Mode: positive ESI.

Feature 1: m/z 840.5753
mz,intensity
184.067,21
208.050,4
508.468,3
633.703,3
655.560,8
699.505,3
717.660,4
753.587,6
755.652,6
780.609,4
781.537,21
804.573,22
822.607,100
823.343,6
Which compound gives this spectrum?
Tentative composition C46H83NO10P+. Much of the strong signal is not assigned to this ion. It comes off at 1674 s.

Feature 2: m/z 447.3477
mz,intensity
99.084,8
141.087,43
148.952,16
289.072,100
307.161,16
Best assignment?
Tentative composition C28H47O4+. Much of the strong signal is not assigned to this ion. It comes off at 2717 s.

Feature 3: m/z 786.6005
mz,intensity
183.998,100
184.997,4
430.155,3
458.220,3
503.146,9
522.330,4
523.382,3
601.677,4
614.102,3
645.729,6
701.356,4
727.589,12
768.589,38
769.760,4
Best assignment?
Tentative composition C44H85NO8P+. It comes off at 2161 s.

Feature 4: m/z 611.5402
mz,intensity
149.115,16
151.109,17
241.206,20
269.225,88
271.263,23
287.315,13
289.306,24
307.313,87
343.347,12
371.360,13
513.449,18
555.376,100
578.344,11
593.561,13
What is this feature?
Tentative composition C41H71O3+. It comes off at 2692 s.

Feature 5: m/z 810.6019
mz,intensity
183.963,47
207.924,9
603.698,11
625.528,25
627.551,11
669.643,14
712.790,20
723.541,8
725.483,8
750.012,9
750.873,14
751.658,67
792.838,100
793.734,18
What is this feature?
Tentative composition C46H85NO8P+. Much of the strong signal is not assigned to this ion. It comes off at 2628 s.

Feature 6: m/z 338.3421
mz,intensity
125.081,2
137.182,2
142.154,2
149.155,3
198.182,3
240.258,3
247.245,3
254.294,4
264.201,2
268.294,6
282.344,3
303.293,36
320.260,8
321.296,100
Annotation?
Composition C22H44NO+; not identified further. A better scan would help confirm this. Much of the strong signal is not assigned to this ion. It comes off at 2263 s.

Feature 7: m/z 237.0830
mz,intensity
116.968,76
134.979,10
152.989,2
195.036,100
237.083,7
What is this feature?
Probably not a sample metabolite as such: calcium adduct ion, CaC8H21O3S+. It comes off at 1569 s.

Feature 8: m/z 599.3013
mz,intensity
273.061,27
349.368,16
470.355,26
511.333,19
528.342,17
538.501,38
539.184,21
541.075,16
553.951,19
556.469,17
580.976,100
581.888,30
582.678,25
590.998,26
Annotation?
Tentative composition C30H43N6O5S+. It comes off at 1148 s.

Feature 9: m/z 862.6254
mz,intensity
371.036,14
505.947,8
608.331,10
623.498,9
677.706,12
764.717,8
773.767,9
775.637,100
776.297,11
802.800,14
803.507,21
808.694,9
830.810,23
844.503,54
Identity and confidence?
Tentative composition C46H88NO13+. A better scan would help confirm this. It comes off at 2256 s.

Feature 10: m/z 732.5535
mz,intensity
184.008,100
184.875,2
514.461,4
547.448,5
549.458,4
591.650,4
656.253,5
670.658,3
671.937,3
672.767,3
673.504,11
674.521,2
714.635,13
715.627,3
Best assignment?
Tentative composition C40H79NO8P+. It comes off at 2205 s.

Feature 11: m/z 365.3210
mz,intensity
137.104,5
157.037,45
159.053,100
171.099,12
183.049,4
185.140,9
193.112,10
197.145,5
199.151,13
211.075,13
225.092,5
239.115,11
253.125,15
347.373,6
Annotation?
Tentative composition C27H41+. A better scan would help confirm this. It comes off at 2741 s.

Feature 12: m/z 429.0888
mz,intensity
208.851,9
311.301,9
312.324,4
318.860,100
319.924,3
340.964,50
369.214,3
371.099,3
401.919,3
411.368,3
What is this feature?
Reads as siloxane background ion. A better scan would help confirm this. It comes off at 1530 s.

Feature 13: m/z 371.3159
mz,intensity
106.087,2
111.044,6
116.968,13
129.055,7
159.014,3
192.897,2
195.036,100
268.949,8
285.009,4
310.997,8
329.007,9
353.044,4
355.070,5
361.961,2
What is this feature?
Tentative composition C22H43O4+. The call may need more than this one scan. Much of the strong signal is not assigned to this ion. It comes off at 1398 s.

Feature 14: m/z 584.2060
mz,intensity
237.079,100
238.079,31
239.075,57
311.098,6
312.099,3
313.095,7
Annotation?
Ranked ion formulas (unconfirmed): C29H34N3O8S+, score 0.10. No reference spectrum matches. It comes off at 2661 s.

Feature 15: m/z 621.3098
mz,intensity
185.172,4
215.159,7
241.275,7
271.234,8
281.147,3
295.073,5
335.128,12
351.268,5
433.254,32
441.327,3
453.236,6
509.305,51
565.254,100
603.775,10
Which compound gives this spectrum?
Composition C33H51O7P2+; not identified further. A better scan would help confirm this. It comes off at 2464 s.

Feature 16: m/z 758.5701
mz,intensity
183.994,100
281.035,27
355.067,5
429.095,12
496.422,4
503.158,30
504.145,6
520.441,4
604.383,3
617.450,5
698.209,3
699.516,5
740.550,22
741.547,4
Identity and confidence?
Tentative composition C42H81NO8P+. It comes off at 1962 s.

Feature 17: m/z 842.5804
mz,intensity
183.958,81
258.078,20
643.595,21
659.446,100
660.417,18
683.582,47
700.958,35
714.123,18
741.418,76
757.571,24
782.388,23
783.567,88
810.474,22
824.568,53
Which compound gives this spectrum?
Neutral losses: H2O to 824.568. No formula scored well. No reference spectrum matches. It comes off at 2743 s.

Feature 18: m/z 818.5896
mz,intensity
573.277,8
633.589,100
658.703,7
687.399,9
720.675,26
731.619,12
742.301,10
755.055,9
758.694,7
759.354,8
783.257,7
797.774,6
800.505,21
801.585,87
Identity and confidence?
Tentative composition C44H85NO10P+. It comes off at 988 s.

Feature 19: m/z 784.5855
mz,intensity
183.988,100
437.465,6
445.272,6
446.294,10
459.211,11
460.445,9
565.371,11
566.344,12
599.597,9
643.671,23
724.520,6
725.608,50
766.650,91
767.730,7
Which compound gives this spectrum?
Tentative composition C44H83NO8P+. Much of the strong signal is not assigned to this ion. It comes off at 2428 s.

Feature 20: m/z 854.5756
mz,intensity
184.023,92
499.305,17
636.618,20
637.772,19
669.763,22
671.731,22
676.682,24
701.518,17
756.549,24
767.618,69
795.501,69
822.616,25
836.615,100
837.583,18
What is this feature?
Tentative composition C43H85NO13P+. It comes off at 2654 s.

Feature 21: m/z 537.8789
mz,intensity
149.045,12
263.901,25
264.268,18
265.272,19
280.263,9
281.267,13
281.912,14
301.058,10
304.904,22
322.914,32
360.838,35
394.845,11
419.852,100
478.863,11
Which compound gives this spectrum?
Reads as inorganic or metal-containing ion. It comes off at 2821 s.

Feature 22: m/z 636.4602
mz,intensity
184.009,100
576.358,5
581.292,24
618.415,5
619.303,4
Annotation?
Tentative composition C33H67NO8P+. It comes off at 1393 s.

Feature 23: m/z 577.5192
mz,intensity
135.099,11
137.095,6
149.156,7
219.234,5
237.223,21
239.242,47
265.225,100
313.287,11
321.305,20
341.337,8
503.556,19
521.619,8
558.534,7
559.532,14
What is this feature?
Composition C37H69O4+; not identified further. A better scan would help confirm this. It comes off at 2838 s.

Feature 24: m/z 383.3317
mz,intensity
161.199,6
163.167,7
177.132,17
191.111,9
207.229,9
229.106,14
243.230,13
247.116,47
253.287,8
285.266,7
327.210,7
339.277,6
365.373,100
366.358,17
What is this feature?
Composition C27H43O+; not identified further. A better scan would help confirm this. It comes off at 2746 s.

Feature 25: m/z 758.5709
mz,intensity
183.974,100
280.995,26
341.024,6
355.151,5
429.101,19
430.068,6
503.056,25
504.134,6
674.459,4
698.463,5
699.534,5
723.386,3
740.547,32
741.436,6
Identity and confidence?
Tentative composition C42H81NO8P+. Much of the strong signal is not assigned to this ion. It comes off at 1830 s.

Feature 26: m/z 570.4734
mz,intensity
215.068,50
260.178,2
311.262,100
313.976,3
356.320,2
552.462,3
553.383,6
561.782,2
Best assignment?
Tentative composition C33H64NO6+. It comes off at 1452 s.

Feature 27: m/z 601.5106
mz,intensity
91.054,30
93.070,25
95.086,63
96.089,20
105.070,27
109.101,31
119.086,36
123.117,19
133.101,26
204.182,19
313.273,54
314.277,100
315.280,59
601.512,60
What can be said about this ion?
Low-mass fragments fit 133.101 C10H13+, 123.117 C9H15+, 119.086 C9H11+, 109.101 C8H13+, 105.070 C8H9+, 95.086 C7H11+, 93.070 C7H9+, 91.054 C7H7+. No formula scored well. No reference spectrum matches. It comes off at 2339 s.

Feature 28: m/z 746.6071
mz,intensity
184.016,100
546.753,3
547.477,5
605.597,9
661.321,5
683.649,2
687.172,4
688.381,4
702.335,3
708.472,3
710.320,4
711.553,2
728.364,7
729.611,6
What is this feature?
Tentative composition C42H85NO7P+. Likely class: Glycerophospholipids. It comes off at 1342 s.
Fragment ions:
  184.016 C7H7NO3P+

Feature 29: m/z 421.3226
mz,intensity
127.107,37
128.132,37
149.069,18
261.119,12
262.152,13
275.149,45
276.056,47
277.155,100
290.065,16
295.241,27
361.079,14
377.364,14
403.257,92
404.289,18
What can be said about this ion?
No formula scored well. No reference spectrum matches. It comes off at 2154 s.

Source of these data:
Organism: Homo sapiens
Instrument: LTQ Orbitrap Velos
Preparation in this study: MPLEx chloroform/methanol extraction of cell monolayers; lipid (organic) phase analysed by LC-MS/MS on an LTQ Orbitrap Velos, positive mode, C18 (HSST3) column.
Material: cultured lung cells, lipid extract
Treatment: mock infection
Time: 7 h
Strain: Calu-3
Method: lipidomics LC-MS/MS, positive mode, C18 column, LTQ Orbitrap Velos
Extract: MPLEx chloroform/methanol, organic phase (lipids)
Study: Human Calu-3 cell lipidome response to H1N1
Tags: omics, lipidomics, H7N9
Accession: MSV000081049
